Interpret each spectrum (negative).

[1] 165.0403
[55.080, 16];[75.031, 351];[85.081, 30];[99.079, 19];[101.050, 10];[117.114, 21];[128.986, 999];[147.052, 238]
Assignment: Ion formula probably C5H9O6-. A better scan would help confirm this. Much of the strong signal is not assigned to this ion. RT 6.3 min. CE 35.

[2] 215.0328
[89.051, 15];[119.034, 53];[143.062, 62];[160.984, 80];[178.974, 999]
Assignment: Reads as inorganic or metal-containing ion. RT 6.0 min. CE 35.

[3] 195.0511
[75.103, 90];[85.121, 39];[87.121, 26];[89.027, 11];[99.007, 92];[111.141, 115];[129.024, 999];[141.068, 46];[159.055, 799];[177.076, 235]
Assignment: Ion formula probably C6H11O7-. Much of the strong signal is not assigned to this ion. RT 6.1 min. CE 35.

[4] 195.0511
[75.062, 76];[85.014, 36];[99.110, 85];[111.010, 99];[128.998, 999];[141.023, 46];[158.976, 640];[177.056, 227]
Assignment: Ion formula probably C6H11O7-. A better scan would help confirm this. Much of the strong signal is not assigned to this ion. RT 6.1 min. CE 35.

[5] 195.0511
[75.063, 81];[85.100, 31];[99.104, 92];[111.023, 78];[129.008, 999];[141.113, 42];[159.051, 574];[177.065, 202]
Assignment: Ion formula probably C6H11O7-. A better scan would help confirm this. Much of the strong signal is not assigned to this ion. RT 6.2 min. CE 35.

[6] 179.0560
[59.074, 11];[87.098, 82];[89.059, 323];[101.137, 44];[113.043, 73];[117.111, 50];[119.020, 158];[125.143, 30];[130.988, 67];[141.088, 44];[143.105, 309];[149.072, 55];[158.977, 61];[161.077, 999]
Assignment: Ion formula probably C6H11O6-. A better scan would help confirm this. Much of the strong signal is not assigned to this ion. RT 6.1 min. CE 35.

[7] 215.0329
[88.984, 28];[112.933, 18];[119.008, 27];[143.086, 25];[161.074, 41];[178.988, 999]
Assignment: Ion formula probably C6H12ClO6-. A better scan would help confirm this. Much of the strong signal is not assigned to this ion. RT 6.1 min. CE 35.

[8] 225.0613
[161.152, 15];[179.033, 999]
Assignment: Ion formula probably C7H13O8-. Another ion of the same compound would help confirm this. Much of the strong signal is not assigned to this ion. RT 6.0 min. CE 35.

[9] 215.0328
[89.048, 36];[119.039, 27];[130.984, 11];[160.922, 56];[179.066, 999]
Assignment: Ion formula probably C6H12ClO6-. A better scan would help confirm this. Much of the strong signal is not assigned to this ion. RT 6.0 min. CE 35.

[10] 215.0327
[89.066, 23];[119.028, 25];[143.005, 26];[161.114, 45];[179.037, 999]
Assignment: Ion formula probably C6H12ClO6-. A better scan would help confirm this. Much of the strong signal is not assigned to this ion. RT 6.2 min. CE 35.

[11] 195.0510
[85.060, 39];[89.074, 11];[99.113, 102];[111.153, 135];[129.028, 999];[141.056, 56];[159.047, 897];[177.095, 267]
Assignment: Ion formula probably C6H11O7-. A better scan would help confirm this. Much of the strong signal is not assigned to this ion. RT 6.1 min. CE 35.

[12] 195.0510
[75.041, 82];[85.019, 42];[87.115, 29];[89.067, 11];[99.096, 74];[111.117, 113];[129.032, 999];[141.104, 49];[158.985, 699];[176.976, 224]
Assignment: Ion formula probably C6H11O7-. A better scan would help confirm this. Much of the strong signal is not assigned to this ion. RT 6.1 min. CE 35.

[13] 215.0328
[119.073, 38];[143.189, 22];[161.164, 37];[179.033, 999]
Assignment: Ion formula probably C6H12ClO6-. A better scan would help confirm this. RT 6.1 min. CE 35.

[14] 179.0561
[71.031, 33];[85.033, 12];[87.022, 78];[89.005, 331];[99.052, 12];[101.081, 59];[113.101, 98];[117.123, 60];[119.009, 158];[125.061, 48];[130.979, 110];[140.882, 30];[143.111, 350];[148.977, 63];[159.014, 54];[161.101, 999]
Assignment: Ion formula probably C6H11O6-. A better scan would help confirm this. Much of the strong signal is not assigned to this ion. RT 6.1 min. CE 35.

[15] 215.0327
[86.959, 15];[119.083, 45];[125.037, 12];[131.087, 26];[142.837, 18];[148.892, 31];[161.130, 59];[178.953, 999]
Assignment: Reads as inorganic or metal-containing ion. RT 6.0 min. CE 35.

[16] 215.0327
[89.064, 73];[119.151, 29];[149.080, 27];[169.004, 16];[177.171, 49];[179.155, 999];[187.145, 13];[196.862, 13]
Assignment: Ion formula probably C6H12ClO6-. A better scan would help confirm this. Much of the strong signal is not assigned to this ion. RT 6.0 min. CE 35.

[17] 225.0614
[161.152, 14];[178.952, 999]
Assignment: Ion formula probably C7H13O8-. A better scan would help confirm this. Much of the strong signal is not assigned to this ion. RT 6.1 min. CE 35.

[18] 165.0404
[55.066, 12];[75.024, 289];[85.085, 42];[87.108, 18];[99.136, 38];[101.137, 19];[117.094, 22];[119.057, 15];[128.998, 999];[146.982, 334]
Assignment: The ion is C5H9O6-. A better scan would help confirm this. Much of the strong signal is not assigned to this ion. RT 6.2 min. CE 35.

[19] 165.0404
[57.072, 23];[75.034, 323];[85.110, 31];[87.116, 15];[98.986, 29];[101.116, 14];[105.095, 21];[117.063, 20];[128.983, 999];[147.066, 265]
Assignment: Ion formula probably C5H9O6-. A better scan would help confirm this. Much of the strong signal is not assigned to this ion. RT 6.2 min. CE 35.

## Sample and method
Listed for the study as a whole: Jatropha curcas, blank sample
MS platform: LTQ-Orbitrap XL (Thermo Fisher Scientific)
Sample: isolate: KDRI2022_SE15_JC0002; organism: Jatropha curcas; dev stage: stage 2
Study: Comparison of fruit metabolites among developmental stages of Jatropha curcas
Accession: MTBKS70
